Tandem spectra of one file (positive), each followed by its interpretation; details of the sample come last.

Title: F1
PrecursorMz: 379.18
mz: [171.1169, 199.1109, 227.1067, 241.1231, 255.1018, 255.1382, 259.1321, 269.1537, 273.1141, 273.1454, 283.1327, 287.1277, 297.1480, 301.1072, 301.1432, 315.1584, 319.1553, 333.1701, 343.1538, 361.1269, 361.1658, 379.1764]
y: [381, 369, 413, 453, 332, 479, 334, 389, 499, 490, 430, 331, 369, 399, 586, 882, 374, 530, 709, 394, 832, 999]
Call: Probably not a sample metabolite as such: calcium adduct ion, CaC16H34NO4Cl+. Retention time: 374 s.

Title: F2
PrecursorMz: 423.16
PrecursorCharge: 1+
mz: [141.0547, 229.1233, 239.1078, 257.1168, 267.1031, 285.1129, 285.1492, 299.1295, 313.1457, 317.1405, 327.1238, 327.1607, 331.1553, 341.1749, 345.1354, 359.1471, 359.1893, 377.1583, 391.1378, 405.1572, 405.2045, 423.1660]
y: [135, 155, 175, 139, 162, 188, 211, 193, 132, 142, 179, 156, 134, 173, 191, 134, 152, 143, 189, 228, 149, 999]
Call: Probably not a sample metabolite as such: calcium adduct ion, CaC16H33NO7S+. This scan alone may not settle the call. Retention time: 378 s.

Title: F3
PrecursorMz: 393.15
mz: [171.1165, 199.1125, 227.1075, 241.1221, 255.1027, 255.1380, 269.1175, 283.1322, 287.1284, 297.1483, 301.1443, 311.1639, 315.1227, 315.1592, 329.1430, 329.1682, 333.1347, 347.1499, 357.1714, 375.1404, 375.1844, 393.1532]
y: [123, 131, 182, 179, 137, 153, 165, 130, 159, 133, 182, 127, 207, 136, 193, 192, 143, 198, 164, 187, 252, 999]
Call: Probably not a sample metabolite as such: calcium adduct ion, CaC15H31NO6S+. Retention time: 378 s.

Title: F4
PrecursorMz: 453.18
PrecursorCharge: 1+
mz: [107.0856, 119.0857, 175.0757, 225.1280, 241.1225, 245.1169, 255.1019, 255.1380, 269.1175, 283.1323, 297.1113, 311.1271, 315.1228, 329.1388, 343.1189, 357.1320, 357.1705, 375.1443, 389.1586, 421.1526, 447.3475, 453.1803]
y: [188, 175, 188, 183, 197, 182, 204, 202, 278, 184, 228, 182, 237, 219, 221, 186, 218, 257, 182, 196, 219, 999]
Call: Likely metal adduct ion. Retention time: 381 s.

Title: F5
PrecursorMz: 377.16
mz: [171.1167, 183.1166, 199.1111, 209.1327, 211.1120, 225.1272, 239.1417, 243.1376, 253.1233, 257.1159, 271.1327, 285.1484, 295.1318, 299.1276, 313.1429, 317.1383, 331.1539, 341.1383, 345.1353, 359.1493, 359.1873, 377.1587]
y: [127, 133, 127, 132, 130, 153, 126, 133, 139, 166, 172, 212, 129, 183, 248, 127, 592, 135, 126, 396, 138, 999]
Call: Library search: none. No formula scored well. By mass alone: 171.1167 C13H15+. Retention time: 382 s.

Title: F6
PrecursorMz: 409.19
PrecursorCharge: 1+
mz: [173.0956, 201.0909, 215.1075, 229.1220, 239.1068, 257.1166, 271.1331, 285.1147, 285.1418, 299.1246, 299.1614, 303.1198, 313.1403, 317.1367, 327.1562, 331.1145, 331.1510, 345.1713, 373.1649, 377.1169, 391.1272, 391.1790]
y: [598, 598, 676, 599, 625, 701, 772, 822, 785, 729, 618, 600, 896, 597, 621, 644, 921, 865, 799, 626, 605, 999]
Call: Probably not a sample metabolite as such: calcium adduct ion, CaC17H36NO5Cl+. Retention time: 384 s.

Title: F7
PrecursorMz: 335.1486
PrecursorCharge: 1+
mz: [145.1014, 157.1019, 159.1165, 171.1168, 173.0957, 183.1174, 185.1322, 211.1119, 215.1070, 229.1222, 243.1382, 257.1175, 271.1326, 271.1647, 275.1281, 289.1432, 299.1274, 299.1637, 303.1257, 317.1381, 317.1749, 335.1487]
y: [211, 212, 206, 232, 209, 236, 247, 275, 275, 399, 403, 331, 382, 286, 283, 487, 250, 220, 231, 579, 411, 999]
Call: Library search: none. No formula scored well. By mass alone: 171.1168 C13H15+, 159.1165 C12H15+, 145.1014 C11H13+. Retention time: 385 s.

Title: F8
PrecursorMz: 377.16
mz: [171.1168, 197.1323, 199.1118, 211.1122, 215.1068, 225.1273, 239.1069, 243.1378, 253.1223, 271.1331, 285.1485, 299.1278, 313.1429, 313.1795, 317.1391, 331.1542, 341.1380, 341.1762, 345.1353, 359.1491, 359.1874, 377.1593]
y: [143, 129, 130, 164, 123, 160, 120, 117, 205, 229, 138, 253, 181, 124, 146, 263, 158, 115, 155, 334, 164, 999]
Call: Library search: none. No formula scored well. By mass alone: 171.1168 C13H15+. Retention time: 387 s.

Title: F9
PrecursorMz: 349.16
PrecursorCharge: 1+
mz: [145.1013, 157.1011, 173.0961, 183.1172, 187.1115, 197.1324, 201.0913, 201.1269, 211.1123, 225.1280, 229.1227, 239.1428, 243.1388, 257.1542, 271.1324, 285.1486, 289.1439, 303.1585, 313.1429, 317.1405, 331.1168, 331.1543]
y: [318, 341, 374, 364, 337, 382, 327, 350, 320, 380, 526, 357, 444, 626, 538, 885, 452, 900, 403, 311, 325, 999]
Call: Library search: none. No formula scored well. By mass alone: 145.1013 C11H13+. Retention time: 388 s.

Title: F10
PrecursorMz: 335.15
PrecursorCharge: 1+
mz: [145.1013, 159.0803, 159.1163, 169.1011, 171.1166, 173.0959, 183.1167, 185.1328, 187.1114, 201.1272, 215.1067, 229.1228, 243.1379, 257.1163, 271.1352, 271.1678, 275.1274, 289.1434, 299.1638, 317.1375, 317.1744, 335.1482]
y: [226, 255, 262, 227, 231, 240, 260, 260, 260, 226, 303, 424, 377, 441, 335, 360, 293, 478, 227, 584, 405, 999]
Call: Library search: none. No formula scored well. By mass alone: 171.1166 C13H15+, 169.1011 C13H13+, 159.1163 C12H15+, 145.1013 C11H13+. Retention time: 392 s.

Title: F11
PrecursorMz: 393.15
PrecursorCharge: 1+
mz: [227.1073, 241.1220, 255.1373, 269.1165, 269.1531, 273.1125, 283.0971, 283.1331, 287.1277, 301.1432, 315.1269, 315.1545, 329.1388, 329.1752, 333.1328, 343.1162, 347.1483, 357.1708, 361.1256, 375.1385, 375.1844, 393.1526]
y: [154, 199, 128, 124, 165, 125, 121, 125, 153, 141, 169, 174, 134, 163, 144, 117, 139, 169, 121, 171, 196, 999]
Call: Probably not a sample metabolite as such: calcium adduct ion, CaC15H31NO6S+. Retention time: 393 s.

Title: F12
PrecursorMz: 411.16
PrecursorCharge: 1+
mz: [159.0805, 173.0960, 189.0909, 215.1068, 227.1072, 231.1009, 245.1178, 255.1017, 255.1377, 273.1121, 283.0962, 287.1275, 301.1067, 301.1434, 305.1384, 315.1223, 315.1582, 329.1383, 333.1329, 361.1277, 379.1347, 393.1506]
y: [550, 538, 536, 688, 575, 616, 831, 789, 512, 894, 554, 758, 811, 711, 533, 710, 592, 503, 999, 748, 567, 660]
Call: Probably not a sample metabolite as such: calcium adduct ion, CaC15H33NO7S+. This scan alone may not settle the call. Retention time: 395 s.

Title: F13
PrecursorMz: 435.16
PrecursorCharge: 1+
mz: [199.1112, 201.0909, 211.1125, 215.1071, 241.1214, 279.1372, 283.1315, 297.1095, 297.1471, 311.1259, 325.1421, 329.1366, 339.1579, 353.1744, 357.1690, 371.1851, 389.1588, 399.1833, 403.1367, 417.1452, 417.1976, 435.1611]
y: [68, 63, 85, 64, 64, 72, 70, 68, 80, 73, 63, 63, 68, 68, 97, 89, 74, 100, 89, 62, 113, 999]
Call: Probably not a sample metabolite as such: calcium adduct ion, CaC17H33NO7S+. Retention time: 396 s.

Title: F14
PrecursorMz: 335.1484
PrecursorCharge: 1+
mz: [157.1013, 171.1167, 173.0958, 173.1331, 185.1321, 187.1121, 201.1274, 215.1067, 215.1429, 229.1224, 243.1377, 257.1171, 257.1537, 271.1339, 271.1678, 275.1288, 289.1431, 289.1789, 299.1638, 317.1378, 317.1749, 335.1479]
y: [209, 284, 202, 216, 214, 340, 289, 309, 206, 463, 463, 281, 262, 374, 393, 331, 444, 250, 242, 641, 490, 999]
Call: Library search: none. No formula scored well. By mass alone: 173.1331 C13H17+, 171.1167 C13H15+. Retention time: 398 s.

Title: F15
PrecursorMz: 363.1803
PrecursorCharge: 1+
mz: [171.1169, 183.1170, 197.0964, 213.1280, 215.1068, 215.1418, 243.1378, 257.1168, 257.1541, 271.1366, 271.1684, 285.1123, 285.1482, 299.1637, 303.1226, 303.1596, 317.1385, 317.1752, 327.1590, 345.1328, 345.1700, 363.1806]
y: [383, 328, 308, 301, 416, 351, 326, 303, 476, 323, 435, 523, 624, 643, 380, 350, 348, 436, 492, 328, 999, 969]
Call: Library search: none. No formula scored well. By mass alone: 171.1169 C13H15+. Retention time: 401 s.

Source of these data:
Source given for the study: environmental samples
Acquired on: Q Exactive
Material: seawater dissolved organic matter
Latitude and longitude as deposited: 34.85 N, 121.59 W
Method: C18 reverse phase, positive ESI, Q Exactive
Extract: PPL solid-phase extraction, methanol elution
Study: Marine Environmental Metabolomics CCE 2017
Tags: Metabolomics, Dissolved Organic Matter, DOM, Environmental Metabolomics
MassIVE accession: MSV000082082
